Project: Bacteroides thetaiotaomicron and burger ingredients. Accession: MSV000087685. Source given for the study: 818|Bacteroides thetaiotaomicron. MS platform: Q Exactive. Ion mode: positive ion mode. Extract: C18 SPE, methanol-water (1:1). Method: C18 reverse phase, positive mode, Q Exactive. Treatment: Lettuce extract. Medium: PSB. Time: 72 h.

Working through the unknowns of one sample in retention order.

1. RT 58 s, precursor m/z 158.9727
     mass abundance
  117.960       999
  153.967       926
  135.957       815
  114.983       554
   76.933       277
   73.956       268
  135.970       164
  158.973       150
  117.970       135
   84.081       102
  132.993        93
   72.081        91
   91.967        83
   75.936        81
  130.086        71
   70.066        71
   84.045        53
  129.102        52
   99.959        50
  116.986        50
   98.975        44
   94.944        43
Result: Likely inorganic or metal-containing ion.

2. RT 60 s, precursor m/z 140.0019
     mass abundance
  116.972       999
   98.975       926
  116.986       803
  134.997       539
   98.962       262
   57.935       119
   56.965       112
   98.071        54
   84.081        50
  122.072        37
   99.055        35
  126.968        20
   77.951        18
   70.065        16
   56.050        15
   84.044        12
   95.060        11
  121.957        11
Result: Likely inorganic or metal-containing ion.

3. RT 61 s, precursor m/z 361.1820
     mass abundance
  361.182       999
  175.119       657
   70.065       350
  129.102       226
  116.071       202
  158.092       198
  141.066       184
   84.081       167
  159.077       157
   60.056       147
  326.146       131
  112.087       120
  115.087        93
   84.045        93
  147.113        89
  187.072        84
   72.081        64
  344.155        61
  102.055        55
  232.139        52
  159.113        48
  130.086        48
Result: Tentative composition C13H25N6O6+.
Chance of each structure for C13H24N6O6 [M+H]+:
  12% GER, NCC(=O)NC(CCC(=O)O)C(=O)NC(CCCN=C(N)N)C(=O)O
  88% none of these
Annotated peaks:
  m/z 70.065 C4H8N+
  m/z 72.081 C4H10N+
  m/z 84.045 C4H6NO+
  m/z 84.081 C5H10N+
  m/z 102.055 C4H8NO2+
  m/z 112.087 C5H10N3+
  m/z 115.087 C5H11N2O+
  m/z 116.071 C5H10NO2+
  m/z 129.102 C6H13N2O+
  m/z 130.086 C6H12NO2+
  m/z 141.066 C6H9N2O2+
  m/z 147.113 C6H15N2O2+
  m/z 158.092 C6H12N3O2+
  m/z 159.077 C6H11N2O3+
  m/z 159.113 C7H15N2O2+
  m/z 175.119 C6H15N4O2+ (C7H10N2O4 lost)
  m/z 187.072 C7H11N2O4+ (C6H14N4O2 lost)
  m/z 326.146 C13H20N5O5+ (H2O + NH3 lost)
  m/z 361.182 C13H25N6O6+ precursor

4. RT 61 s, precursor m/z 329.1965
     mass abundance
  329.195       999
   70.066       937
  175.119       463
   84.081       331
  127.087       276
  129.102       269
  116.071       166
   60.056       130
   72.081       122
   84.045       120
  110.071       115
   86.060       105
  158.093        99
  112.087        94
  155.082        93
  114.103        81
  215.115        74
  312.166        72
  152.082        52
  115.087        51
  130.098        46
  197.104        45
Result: By mass alone: 158.093 C6H12N3O2+, 155.082 C7H11N2O2+, 152.082 C7H10N3O+, 129.102 C6H13N2O+, 127.087 C6H11N2O+, 116.071 C5H10NO2+, 115.087 C5H11N2O+, 114.103 C5H12N3+, 112.087 C5H10N3+, 110.071 C5H8N3+, 86.060 C4H8NO+, 84.081 C5H10N+, 84.045 C4H6NO+, 72.081 C4H10N+, 70.066 C4H8N+. Tentative formulas, best first: C18H25N4O2+, score 0.42. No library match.

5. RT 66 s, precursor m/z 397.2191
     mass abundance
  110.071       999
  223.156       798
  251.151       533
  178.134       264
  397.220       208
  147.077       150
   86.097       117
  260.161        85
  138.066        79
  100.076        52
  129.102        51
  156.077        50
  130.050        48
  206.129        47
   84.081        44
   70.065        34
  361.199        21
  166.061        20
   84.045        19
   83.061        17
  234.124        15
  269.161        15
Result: Tentatively CC(C)CC(NC(=O)C(N)Cc1cnc[nH]1)C(=O)NC(CCC(N)=O)C(=O)O or a related isomer (C17H28N6O5, [M+H]+). Class: Polypeptides.
Chance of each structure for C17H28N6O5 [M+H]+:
  6% CC(C)CC(NC(=O)C(N)Cc1cnc[nH]1)C(=O)NC(CCC(N)=O)C(=O)O
  4% CCC(C)C(NC(=O)C(N)Cc1cnc[nH]1)C(=O)NC(CCC(N)=O)C(=O)O
  90% none of these
Annotated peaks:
  m/z 84.081 C5H10N+
  m/z 86.097 C5H12N+
  m/z 100.076 C5H10NO+
  m/z 110.071 C5H8N3+
  m/z 129.102 C6H13N2O+
  m/z 130.050 C5H8NO3+
  m/z 138.066 C6H8N3O+
  m/z 147.077 C5H11N2O3+
  m/z 156.077 C6H10N3O2+
  m/z 178.134 C10H16N3+
  m/z 206.129 C11H16N3O+ (C6H13N3O4 lost)
  m/z 223.156 C11H19N4O+ (C6H10N2O4 lost)
  m/z 251.151 C12H19N4O2+ (C5H10N2O3 lost)
  m/z 260.161 C11H22N3O4+ (C6H7N3O lost)
  m/z 397.220 C17H29N6O5+ precursor

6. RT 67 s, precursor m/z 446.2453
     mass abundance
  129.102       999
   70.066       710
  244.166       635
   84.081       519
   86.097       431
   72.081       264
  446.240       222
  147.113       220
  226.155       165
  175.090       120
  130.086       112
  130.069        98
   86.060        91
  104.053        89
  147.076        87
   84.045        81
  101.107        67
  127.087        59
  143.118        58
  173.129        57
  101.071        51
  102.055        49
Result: Ion C19H36N5O5S+, likely [M+H]+ of C19H35N5O5S; structure open.
Chance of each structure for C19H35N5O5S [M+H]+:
  7% CSCCC(N)C(=O)NC(C)C(=O)N1CCCC1C(=O)NC(CCCCN)C(=O)O (in silico)
  3% CSCCC(NC(=O)C(C)N)C(=O)N1CCCC1C(=O)NC(CCCCN)C(=O)O (in silico)
  90% none of these
Annotated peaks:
  m/z 70.066 C4H8N+
  m/z 72.081 C4H10N+
  m/z 84.045 C4H6NO+
  m/z 84.081 C5H10N+
  m/z 86.060 C4H8NO+
  m/z 86.097 C5H12N+
  m/z 101.071 C4H9N2O+
  m/z 101.107 C5H13N2+
  m/z 102.055 C4H8NO2+
  m/z 104.053 C4H10NS+
  m/z 127.087 C6H11N2O+
  m/z 129.102 C6H13N2O+
  m/z 130.069 C6H12NS+
  m/z 130.086 C6H12NO2+
  m/z 143.118 C7H15N2O+
  m/z 147.076 C5H11N2O3+
  m/z 147.113 C6H15N2O2+
  m/z 173.129 C8H17N2O2+
  m/z 175.090 C7H15N2OS+
  m/z 226.155 C11H20N3O2+
  m/z 244.166 C11H22N3O3+
  m/z 446.240 C19H36N5O5S+ precursor

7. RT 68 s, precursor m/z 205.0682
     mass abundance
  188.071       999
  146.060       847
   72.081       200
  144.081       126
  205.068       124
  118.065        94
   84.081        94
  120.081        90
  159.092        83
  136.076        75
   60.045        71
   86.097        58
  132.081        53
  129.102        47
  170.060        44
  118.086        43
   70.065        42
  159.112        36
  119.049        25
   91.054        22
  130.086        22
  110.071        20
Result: Tentative composition C6H14NaO6+. A better scan would help confirm this. Much of the strong signal is not assigned to this ion.

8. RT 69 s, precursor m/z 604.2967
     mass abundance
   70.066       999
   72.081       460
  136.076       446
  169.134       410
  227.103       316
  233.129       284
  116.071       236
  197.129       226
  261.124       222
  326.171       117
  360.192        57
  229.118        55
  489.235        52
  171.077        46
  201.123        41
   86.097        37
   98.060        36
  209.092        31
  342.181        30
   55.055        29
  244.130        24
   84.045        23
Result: Tentatively beta-casochemotide-1, CC(C)C(NC(=O)C1CCCN1C(=O)C(N)Cc1ccc(O)cc1)C(=O)NC(CCC(=O)O)C(=O)N1CCCC1C(=O)O or a related isomer (C29H41N5O9, [M+H]+). Class: Polypeptides.
Chance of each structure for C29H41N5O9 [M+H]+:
  45% beta-casochemotide-1, CC(C)C(NC(=O)C1CCCN1C(=O)C(N)Cc1ccc(O)cc1)C(=O)NC(CCC(=O)O)C(=O)N1CCCC1C(=O)O
  55% none of these
Annotated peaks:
  m/z 70.066 C4H8N+
  m/z 72.081 C4H10N+
  m/z 116.071 C5H10NO2+
  m/z 136.076 C8H10NO+
  m/z 169.134 C9H17N2O+
  m/z 171.077 C7H11N2O3+
  m/z 197.129 C10H17N2O2+
  m/z 201.123 C9H17N2O3+
  m/z 227.103 C10H15N2O4+
  m/z 229.118 C10H17N2O4+
  m/z 233.129 C13H17N2O2+
  m/z 261.124 C14H17N2O3+
  m/z 326.171 C15H24N3O5+
  m/z 360.192 C19H26N3O4+
  m/z 489.235 C24H33N4O7+ (C5H9NO2 lost)

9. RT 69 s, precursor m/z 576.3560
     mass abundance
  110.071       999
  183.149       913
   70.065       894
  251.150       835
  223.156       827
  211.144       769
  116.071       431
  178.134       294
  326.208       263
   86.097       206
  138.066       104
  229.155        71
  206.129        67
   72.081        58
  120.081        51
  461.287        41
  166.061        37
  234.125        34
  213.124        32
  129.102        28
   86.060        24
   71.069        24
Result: By mass alone: 138.066 C6H8N3O+, 120.081 C8H10N+, 116.071 C5H10NO2+, 110.071 C5H8N3+, 86.097 C5H12N+, 72.081 C4H10N+, 70.065 C4H8N+. No formula scored well. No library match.

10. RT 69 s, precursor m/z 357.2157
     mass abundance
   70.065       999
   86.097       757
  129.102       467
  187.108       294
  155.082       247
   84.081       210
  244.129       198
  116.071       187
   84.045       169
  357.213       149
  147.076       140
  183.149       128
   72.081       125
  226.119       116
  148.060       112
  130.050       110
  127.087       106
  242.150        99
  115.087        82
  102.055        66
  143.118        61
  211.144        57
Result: By mass alone: 155.082 C7H11N2O2+, 148.060 C5H10NO4+, 147.076 C5H11N2O3+, 143.118 C7H15N2O+, 130.050 C5H8NO3+, 129.102 C6H13N2O+, 127.087 C6H11N2O+, 116.071 C5H10NO2+, 115.087 C5H11N2O+, 102.055 C4H8NO2+, 86.097 C5H12N+, 84.081 C5H10N+, 84.045 C4H6NO+, 72.081 C4H10N+, 70.065 C4H8N+. No formula scored well. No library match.

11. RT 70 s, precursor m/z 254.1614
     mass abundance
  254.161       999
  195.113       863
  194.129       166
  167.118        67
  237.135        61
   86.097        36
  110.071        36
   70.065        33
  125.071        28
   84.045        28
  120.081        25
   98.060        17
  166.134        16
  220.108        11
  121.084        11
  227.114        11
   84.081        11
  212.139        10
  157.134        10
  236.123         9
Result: Tentatively Verpacamide A, NC(N)=NCCCC1NC(=O)C2CCCN2C1=O or a related isomer (C11H19N5O2, [M+H]+). Class: Carboxylic acids and derivatives.
Chance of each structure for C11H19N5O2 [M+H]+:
  60% Verpacamide A, NC(N)=NCCCC1NC(=O)C2CCCN2C1=O
  40% none of these
Annotated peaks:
  m/z 86.097 C5H12N+ (C6H8N4O2 lost)
  m/z 110.071 C5H8N3+ (C6H12N2O2 lost)
  m/z 167.118 C9H15N2O+ (C2H5N3O lost)
  m/z 194.129 C10H16N3O+ (CH4N2O lost)
  m/z 195.113 C10H15N2O2+ (CH5N3 lost)
  m/z 237.135 C11H17N4O2+ (NH3 lost)
  m/z 254.161 C11H20N5O2+ precursor

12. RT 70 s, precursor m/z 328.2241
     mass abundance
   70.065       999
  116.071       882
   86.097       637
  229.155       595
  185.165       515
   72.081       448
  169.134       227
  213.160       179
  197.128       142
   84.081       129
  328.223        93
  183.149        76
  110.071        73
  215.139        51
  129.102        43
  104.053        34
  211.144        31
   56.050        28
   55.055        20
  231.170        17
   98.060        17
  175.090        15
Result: Tentatively Leu-Val-Pro, CC(C)CC(N)C(=O)NC(C(=O)N1CCCC1C(=O)O)C(C)C or a related isomer (C16H29N3O4, [M+H]+). Class: Carboxylic acids and derivatives.
Chance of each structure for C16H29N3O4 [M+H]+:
  14% Ile-Val-Pro, CCC(C)C(N)C(=O)NC(C(=O)N1CCCC1C(=O)O)C(C)C
  6% Leu-Val-Pro, CC(C)CC(N)C(=O)NC(C(=O)N1CCCC1C(=O)O)C(C)C
  6% Val-Ile-Pro, CCC(C)C(NC(=O)C(N)C(C)C)C(=O)N1CCCC1C(=O)O
  74% none of these
Annotated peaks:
  m/z 70.065 C4H8N+
  m/z 72.081 C4H10N+
  m/z 84.081 C5H10N+
  m/z 86.097 C5H12N+
  m/z 110.071 C5H8N3+
  m/z 116.071 C5H10NO2+
  m/z 129.102 C6H13N2O+ (C10H17NO3 lost)
  m/z 169.134 C9H17N2O+ (C7H13NO3 lost)
  m/z 183.149 C10H19N2O+ (C6H11NO3 lost)
  m/z 185.165 C10H21N2O+ (C6H9NO3 lost)
  m/z 197.128 C10H17N2O2+ (C6H13NO2 lost)
  m/z 213.160 C11H21N2O2+ (C5H9NO2 lost)
  m/z 215.139 C10H19N2O3+ (C6H11NO lost)
  m/z 229.155 C11H21N2O3+ (C5H9NO lost)
  m/z 328.223 C16H30N3O4+ precursor

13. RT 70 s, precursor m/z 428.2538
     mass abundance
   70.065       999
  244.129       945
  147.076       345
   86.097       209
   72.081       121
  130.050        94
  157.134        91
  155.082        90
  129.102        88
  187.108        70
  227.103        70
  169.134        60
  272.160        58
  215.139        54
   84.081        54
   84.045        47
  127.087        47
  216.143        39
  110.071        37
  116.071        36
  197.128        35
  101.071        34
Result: By mass alone: 169.134 C9H17N2O+, 157.134 C8H17N2O+, 155.082 C7H11N2O2+, 147.076 C5H11N2O3+, 130.050 C5H8NO3+, 129.102 C6H13N2O+, 86.097 C5H12N+, 84.081 C5H10N+, 72.081 C4H10N+, 70.065 C4H8N+. Tentative formulas, best first: C24H34N3O4+, score 0.10. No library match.

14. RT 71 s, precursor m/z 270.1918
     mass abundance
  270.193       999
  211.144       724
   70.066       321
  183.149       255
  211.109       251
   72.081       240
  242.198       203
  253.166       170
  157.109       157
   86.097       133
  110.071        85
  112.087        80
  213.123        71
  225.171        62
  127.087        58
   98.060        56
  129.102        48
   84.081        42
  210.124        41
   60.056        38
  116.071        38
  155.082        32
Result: Tentatively cyclo(L-Leu-Arg), CC(C)CC1NC(=O)C(CCCNC(=N)N)NC1=O or a related isomer (C12H23N5O2, [M+H]+).
Chance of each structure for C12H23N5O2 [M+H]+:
  55% cyclo(L-Leu-Arg), CC(C)CC1NC(=O)C(CCCNC(=N)N)NC1=O
  6% CCC(C)C1NC(=O)C(CCCNC(=N)N)NC1=O (in silico)
  39% none of these
Annotated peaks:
  m/z 70.066 C4H8N+
  m/z 72.081 C4H10N+ (C8H14N4O2 lost)
  m/z 84.081 C5H10N+ (C7H14N4O2 lost)
  m/z 86.097 C5H12N+ (C7H12N4O2 lost)
  m/z 98.060 C5H8NO+ (C7H16N4O lost)
  m/z 110.071 C5H8N3+ (C7H16N2O2 lost)
  m/z 112.087 C5H10N3+ (C7H14N2O2 lost)
  m/z 116.071 C5H10NO2+ (C7H14N4 lost)
  m/z 127.087 C6H11N2O+ (C6H13N3O lost)
  m/z 129.102 C6H13N2O+ (C6H11N3O lost)
  m/z 155.082 C7H11N2O2+ (C5H13N3 lost)
  m/z 157.109 C6H13N4O+ (C6H11NO lost)
  m/z 183.149 C10H19N2O+ (C2H5N3O lost)
  m/z 210.124 C10H16N3O2+ (C2H8N2 lost)
  m/z 211.144 C11H19N2O2+ (CH5N3 lost)
  m/z 225.171 C11H21N4O+ (CH3NO lost)
  m/z 242.198 C11H24N5O+ (CO lost)
  m/z 253.166 C12H21N4O2+ (NH3 lost)
  m/z 270.193 C12H24N5O2+ precursor

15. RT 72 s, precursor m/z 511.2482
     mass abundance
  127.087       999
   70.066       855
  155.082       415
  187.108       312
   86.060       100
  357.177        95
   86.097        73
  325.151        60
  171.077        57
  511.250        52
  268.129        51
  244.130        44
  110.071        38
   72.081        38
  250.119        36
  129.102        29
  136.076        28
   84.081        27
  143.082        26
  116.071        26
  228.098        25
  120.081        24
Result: By mass alone: 171.077 C7H11N2O3+, 155.082 C7H11N2O2+, 127.087 C6H11N2O+, 86.097 C5H12N+, 86.060 C4H8NO+, 70.066 C4H8N+. No formula scored well. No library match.

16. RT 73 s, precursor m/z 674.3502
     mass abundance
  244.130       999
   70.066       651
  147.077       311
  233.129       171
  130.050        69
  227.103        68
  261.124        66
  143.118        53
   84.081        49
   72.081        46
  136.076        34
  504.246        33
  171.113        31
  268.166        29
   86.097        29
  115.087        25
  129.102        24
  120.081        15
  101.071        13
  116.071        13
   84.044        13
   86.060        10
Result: Tentatively CC(N)C(=O)NC(C(=O)N1CCCC1C(=O)NC(Cc1ccc(O)cc1)C(=O)N1CCCC1C(=O)NC(CCC(N)=O)C(=O)O)C(C)C or a related isomer (C32H47N7O9, [M+H]+). Class: Carboxylic acids and derivatives.
Chance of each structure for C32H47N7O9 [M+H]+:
  34% CC(N)C(=O)NC(C(=O)N1CCCC1C(=O)NC(Cc1ccc(O)cc1)C(=O)N1CCCC1C(=O)NC(CCC(N)=O)C(=O)O)C(C)C
  66% none of these
Annotated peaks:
  m/z 70.066 C4H8N+
  m/z 72.081 C4H10N+
  m/z 84.081 C5H10N+
  m/z 130.050 C5H8NO3+
  m/z 143.118 C7H15N2O+
  m/z 147.077 C5H11N2O3+
  m/z 227.103 C10H15N2O4+
  m/z 233.129 C13H17N2O2+
  m/z 244.130 C10H18N3O4+
  m/z 261.124 C14H17N2O3+

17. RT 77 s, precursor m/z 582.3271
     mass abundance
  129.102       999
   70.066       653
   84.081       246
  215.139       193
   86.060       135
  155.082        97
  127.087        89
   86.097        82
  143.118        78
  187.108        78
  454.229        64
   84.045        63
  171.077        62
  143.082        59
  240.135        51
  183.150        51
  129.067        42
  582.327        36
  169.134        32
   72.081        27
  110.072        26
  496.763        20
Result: Ion C26H44N7O8+, likely [M+H]+ of C26H43N7O8; structure open.
Chance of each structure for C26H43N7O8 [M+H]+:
  21% CC(C)C(NC(=O)C1CCCN1C(=O)C(CCCCN)NC(=O)C(CCC(N)=O)NC(=O)C1CCC(=O)N1)C(=O)O (in silico)
  79% none of these
Annotated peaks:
  m/z 70.066 C4H8N+
  m/z 84.045 C4H6NO+
  m/z 84.081 C5H10N+
  m/z 86.060 C4H8NO+
  m/z 86.097 C5H12N+
  m/z 127.087 C6H11N2O+
  m/z 129.067 C5H9N2O2+
  m/z 129.102 C6H13N2O+
  m/z 143.082 C6H11N2O2+
  m/z 143.118 C7H15N2O+
  m/z 155.082 C7H11N2O2+
  m/z 171.077 C7H11N2O3+
  m/z 183.150 C10H19N2O+
  m/z 187.108 C8H15N2O3+
  m/z 215.139 C10H19N2O3+
  m/z 240.135 C11H18N3O3+
  m/z 454.229 C20H32N5O7+ (C6H12N2O lost)
  m/z 582.327 C26H44N7O8+ precursor

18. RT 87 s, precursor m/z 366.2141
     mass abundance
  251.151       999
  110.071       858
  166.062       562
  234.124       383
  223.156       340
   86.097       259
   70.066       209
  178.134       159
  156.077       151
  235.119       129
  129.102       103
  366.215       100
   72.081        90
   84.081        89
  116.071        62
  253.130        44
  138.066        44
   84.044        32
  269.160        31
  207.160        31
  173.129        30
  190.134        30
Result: Tentatively CC(C)CC(N)C(=O)NC(Cc1cnc[nH]1)C(=O)N1CCCC1C(=O)O or a related isomer (C17H27N5O4, [M+H]+).
Chance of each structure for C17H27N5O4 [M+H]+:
  39% CC(C)CC(N)C(=O)NC(Cc1cnc[nH]1)C(=O)N1CCCC1C(=O)O
  17% CCC(C)C(N)C(=O)NC(Cc1cnc[nH]1)C(=O)N1CCCC1C(=O)O
  44% none of these
Annotated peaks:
  m/z 70.066 C4H8N+
  m/z 72.081 C4H10N+
  m/z 84.081 C5H10N+
  m/z 86.097 C5H12N+
  m/z 110.071 C5H8N3+
  m/z 116.071 C5H10NO2+
  m/z 129.102 C6H13N2O+
  m/z 138.066 C6H8N3O+
  m/z 156.077 C6H10N3O2+
  m/z 166.062 C7H8N3O2+
  m/z 178.134 C10H16N3+ (C7H12N2O4 lost)
  m/z 223.156 C11H19N4O+ (C6H9NO3 lost)
  m/z 234.124 C12H16N3O2+ (C5H12N2O2 lost)
  m/z 235.119 C11H15N4O2+ (C6H13NO2 lost)
  m/z 251.151 C12H19N4O2+ (C5H9NO2 lost)
  m/z 253.130 C11H17N4O3+ (C6H11NO lost)
  m/z 366.215 C17H28N5O4+ precursor

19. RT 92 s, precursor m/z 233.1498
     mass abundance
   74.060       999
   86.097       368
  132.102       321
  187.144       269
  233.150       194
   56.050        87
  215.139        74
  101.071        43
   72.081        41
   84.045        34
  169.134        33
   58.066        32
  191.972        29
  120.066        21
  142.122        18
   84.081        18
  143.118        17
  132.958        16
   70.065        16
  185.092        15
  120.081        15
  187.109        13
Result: Ion C10H21N2O4+, likely [M+H]+ of C10H20N2O4; structure open. Class: Carboxylic acids and derivatives.
Chance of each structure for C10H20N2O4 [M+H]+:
  30% Threonylleucine, CC(C)CC(NC(=O)C(N)C(C)O)C(=O)O
  10% Thr-Ile, CCC(C)C(NC(=O)C(N)C(C)O)C(=O)O
  60% none of these
Annotated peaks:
  m/z 56.050 C3H6N+ (C7H15NO4 lost)
  m/z 72.081 C4H10N+ (C6H11NO4 lost)
  m/z 74.060 C3H8NO+ (C7H13NO3 lost)
  m/z 86.097 C5H12N+ (C5H9NO4 lost)
  m/z 101.071 C4H9N2O+ (C6H12O3 lost)
  m/z 132.102 C6H14NO2+ (C4H7NO2 lost)
  m/z 187.144 C9H19N2O2+ (CH2O2 lost)
  m/z 215.139 C10H19N2O3+ (H2O lost)
  m/z 233.150 C10H21N2O4+ precursor

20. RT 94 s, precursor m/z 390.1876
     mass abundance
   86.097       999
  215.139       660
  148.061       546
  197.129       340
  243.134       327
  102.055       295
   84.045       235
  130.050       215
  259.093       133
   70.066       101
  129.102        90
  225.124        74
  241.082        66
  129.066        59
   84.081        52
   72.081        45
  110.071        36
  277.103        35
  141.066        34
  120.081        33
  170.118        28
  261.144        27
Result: Tentatively Leu-Glu-Glu, CC(C)CC(N)C(=O)NC(CCC(=O)O)C(=O)NC(CCC(=O)O)C(=O)O or a related isomer (C16H27N3O8, [M+H]+). Class: Polypeptides.
Chance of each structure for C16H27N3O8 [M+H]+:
  40% Leu-Glu-Glu, CC(C)CC(N)C(=O)NC(CCC(=O)O)C(=O)NC(CCC(=O)O)C(=O)O
  6% Ile-Glu-Glu, CCC(C)C(N)C(=O)NC(CCC(=O)O)C(=O)NC(CCC(=O)O)C(=O)O
  54% none of these
Annotated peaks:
  m/z 70.066 C4H8N+
  m/z 72.081 C4H10N+
  m/z 84.045 C4H6NO+
  m/z 84.081 C5H10N+
  m/z 86.097 C5H12N+
  m/z 102.055 C4H8NO2+
  m/z 129.066 C5H9N2O2+
  m/z 129.102 C6H13N2O+
  m/z 130.050 C5H8NO3+
  m/z 148.061 C5H10NO4+
  m/z 197.129 C10H17N2O2+ (C6H11NO6 lost)
  m/z 215.139 C10H19N2O3+ (C6H9NO5 lost)
  m/z 225.124 C11H17N2O3+ (C5H11NO5 lost)
  m/z 241.082 C10H13N2O5+ (C6H15NO3 lost)
  m/z 243.134 C11H19N2O4+ (C5H9NO4 lost)
  m/z 259.093 C10H15N2O6+ (C6H13NO2 lost)

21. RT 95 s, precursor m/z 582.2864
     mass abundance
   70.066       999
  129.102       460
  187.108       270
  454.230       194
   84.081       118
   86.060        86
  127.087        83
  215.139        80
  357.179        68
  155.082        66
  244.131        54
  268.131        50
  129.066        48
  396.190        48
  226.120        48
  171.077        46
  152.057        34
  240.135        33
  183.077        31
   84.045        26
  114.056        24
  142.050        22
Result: Tentative composition C25H40N7O9+.
Annotated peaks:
  m/z 70.066 C4H8N+
  m/z 84.081 C5H10N+
  m/z 86.060 C4H8NO+
  m/z 127.087 C6H11N2O+
  m/z 129.066 C5H9N2O2+
  m/z 129.102 C6H13N2O+
  m/z 155.082 C7H11N2O2+
  m/z 171.077 C7H11N2O3+
  m/z 187.108 C8H15N2O3+
  m/z 215.139 C10H19N2O3+
  m/z 244.131 C11H14N7+
  m/z 268.131 C13H14N7+
  m/z 454.230 C20H32N5O7+ (C5H8N2O2 lost)

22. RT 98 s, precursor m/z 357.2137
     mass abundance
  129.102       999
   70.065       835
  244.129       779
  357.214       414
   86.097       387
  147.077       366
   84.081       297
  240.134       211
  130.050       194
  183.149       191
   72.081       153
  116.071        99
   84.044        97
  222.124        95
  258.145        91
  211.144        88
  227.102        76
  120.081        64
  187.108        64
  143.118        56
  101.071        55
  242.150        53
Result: Tentatively Ile-Pro-Gln, CCC(C)C(N)C(=O)N1CCCC1C(=O)NC(CCC(N)=O)C(=O)O or a related isomer (C16H28N4O5, [M+H]+).
Chance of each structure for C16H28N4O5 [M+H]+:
  15% Leu-Pro-Gln, CC(C)CC(N)C(=O)N1CCCC1C(=O)NC(CCC(N)=O)C(=O)O
  12% Ile-Pro-Gln, CCC(C)C(N)C(=O)N1CCCC1C(=O)NC(CCC(N)=O)C(=O)O
  73% none of these
Annotated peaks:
  m/z 70.065 C4H8N+
  m/z 72.081 C4H10N+
  m/z 84.044 C4H6NO+
  m/z 84.081 C5H10N+
  m/z 86.097 C5H12N+
  m/z 101.071 C4H9N2O+
  m/z 116.071 C5H10NO2+
  m/z 120.081 C8H10N+
  m/z 129.102 C6H13N2O+
  m/z 130.050 C5H8NO3+
  m/z 143.118 C7H15N2O+
  m/z 147.077 C5H11N2O3+
  m/z 183.149 C10H19N2O+ (C6H10N2O4 lost)
  m/z 187.108 C8H15N2O3+ (C8H14N2O2 lost)
  m/z 211.144 C11H19N2O2+ (C5H10N2O3 lost)
  m/z 222.124 C11H16N3O2+ (C5H13NO3 lost)
  m/z 227.102 C10H15N2O4+ (C6H14N2O lost)
  m/z 240.134 C11H18N3O3+ (C5H11NO2 lost)
  m/z 242.150 C11H20N3O3+ (C5H9NO2 lost)
  m/z 244.129 C10H18N3O4+ (C6H11NO lost)
  m/z 258.145 C11H20N3O4+ (C5H9NO lost)
  m/z 357.214 C16H29N4O5+ precursor
